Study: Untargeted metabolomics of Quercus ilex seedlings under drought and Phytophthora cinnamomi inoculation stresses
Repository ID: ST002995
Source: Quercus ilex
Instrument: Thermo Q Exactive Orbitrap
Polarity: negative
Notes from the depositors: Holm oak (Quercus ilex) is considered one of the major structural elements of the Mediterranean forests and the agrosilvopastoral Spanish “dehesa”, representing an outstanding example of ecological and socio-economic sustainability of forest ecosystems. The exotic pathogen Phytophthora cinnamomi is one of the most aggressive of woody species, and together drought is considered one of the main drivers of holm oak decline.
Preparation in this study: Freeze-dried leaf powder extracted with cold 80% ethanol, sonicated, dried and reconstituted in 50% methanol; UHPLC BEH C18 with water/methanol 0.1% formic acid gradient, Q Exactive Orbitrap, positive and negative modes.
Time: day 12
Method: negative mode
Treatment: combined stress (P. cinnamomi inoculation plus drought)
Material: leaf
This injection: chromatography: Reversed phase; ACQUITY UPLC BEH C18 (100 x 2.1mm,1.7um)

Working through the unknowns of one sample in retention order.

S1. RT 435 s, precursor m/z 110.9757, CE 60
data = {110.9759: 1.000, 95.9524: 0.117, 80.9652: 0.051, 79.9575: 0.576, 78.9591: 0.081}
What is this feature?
[M-H]- of CH4O4S, probably Methyl bisulfate, COS(=O)(=O)O.
Chance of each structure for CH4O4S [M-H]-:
- Methyl bisulfate, COS(=O)(=O)O, p=81%
- other, p=19%
Peaks:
- 80.9652: HO3S- loss of CH2O
- 110.9759: precursor

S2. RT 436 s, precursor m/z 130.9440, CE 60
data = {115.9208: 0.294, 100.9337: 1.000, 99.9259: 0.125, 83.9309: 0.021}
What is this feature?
Reads as inorganic or metal-containing ion.

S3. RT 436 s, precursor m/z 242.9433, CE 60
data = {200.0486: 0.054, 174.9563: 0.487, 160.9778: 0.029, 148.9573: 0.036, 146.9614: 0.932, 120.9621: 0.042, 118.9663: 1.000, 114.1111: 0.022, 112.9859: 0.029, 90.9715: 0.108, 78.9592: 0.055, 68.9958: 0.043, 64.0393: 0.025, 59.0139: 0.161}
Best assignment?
Reads as inorganic or metal-containing ion.

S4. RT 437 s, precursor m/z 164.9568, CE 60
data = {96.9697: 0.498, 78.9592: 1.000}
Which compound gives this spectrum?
Tentatively dihydroxymethyl dihydrogen phosphate, O=P(O)(O)OC(O)O (CH5O6P, [M+Na-2H]-). Another ion of the same compound would help confirm this.
Peaks:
- 78.9592: O3P- loss of CH3NaO3
- 96.9697: H2O4P- loss of CHNaO2

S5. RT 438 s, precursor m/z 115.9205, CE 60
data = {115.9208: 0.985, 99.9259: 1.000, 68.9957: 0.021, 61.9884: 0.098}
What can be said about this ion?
Reads as inorganic or metal-containing ion.

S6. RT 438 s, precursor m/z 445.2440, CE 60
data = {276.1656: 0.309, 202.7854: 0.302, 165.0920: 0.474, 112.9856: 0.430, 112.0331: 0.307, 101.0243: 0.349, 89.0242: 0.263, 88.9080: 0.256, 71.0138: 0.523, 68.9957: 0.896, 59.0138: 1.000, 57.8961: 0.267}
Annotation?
The ion is C22H37O9-. A better scan would help confirm this.

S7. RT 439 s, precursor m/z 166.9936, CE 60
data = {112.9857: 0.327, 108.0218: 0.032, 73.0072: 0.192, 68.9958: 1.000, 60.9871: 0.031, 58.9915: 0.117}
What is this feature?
[M-H]- of C3H2F6O, probably Hexafluoro-2-propanol, OC(C(F)(F)F)C(F)(F)F.
Chance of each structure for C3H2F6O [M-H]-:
- Hexafluoro-2-propanol, OC(C(F)(F)F)C(F)(F)F, p=72%
- other, p=28%
Peaks:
- 68.9958: CF3- loss of C2HF3O

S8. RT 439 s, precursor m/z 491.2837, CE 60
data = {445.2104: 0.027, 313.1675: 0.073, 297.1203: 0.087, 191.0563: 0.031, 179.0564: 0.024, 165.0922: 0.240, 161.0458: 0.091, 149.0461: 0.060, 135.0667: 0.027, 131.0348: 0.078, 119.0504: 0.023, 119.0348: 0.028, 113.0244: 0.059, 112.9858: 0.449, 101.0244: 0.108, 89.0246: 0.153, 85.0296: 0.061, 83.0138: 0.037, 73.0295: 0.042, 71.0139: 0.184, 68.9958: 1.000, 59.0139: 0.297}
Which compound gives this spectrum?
Ion formula probably C22H44NaO10-. Another ion of the same compound would help confirm this. The spectrum may be mixed.
Peaks:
- 59.0139: C2H3O2-
- 68.9958: CH2NaO2-
- 71.0139: C3H3O2-
- 73.0295: C3H5O2-
- 85.0296: C4H5O2-
- 89.0246: C3H5O3-
- 101.0244: C4H5O3-
- 112.9858: C2H2NaO4-
- 113.0244: C5H5O3-
- 131.0348: C5H7O4-
- 149.0461: C5H9O5-
- 161.0458: C6H9O5-
- 165.0922: C10H13O2-
- 297.1203: C11H21O9-

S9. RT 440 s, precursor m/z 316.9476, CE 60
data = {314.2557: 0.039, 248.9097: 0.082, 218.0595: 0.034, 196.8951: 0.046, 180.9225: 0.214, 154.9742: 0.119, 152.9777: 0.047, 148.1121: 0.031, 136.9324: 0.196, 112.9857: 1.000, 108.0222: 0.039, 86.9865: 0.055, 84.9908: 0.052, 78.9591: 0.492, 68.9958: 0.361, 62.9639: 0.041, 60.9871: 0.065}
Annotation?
Reads as inorganic or metal-containing ion.

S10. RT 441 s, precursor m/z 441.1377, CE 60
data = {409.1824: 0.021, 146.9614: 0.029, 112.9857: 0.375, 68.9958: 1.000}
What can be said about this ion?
Ion formula probably C18H26NaO11-. Another ion of the same compound would help confirm this.
Peaks:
- 68.9958: CH2NaO2-
- 112.9857: C2H2NaO4-

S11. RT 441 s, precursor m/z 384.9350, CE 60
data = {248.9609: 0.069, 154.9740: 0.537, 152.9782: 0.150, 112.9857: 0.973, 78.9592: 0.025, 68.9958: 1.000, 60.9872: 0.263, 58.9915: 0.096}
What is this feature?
Reads as inorganic or metal-containing ion.

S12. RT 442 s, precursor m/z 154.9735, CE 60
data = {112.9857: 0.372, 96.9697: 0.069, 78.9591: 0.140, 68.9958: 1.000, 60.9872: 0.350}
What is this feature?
Reads as inorganic or metal-containing ion.

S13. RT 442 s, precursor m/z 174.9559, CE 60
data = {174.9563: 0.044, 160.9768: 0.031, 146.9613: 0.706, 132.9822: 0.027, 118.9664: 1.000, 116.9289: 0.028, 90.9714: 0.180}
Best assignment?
Reads as calcium adduct ion (CaC3H3O6-).

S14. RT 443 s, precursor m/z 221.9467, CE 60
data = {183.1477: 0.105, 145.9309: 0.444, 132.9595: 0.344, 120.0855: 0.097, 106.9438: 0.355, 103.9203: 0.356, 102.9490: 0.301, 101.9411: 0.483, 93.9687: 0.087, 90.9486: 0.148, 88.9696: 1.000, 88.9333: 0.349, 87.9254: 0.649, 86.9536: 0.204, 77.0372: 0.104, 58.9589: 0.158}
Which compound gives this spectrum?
Reads as inorganic or metal-containing ion.

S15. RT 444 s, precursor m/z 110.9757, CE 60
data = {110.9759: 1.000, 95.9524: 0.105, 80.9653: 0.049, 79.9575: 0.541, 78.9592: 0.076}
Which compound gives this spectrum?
[M-H]- of CH4O4S, probably Methyl bisulfate, COS(=O)(=O)O. Class: Organic sulfuric acids and derivatives.
Chance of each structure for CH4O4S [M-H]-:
- Methyl bisulfate, COS(=O)(=O)O, p=81%
- other, p=19%
Peaks:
- 80.9653: HO3S- loss of CH2O
- 110.9759: precursor

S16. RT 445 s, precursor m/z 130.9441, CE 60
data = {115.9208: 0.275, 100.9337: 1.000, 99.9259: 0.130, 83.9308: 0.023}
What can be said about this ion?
Reads as inorganic or metal-containing ion.

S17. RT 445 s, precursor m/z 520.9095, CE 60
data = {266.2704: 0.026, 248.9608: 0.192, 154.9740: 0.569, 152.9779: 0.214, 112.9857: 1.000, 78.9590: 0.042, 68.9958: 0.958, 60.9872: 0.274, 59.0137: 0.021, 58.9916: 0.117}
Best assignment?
Reads as inorganic or metal-containing ion.

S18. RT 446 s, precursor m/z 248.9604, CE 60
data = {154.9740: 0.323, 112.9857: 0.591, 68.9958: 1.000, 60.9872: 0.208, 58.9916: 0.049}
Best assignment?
Reads as inorganic or metal-containing ion.

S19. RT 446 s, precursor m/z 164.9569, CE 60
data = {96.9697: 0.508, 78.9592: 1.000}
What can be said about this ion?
Tentatively dihydroxymethyl dihydrogen phosphate, O=P(O)(O)OC(O)O (CH5O6P, [M+Na-2H]-). Another ion of the same compound would help confirm this.
Peaks:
- 78.9592: O3P- loss of CH3NaO3
- 96.9697: H2O4P- loss of CHNaO2
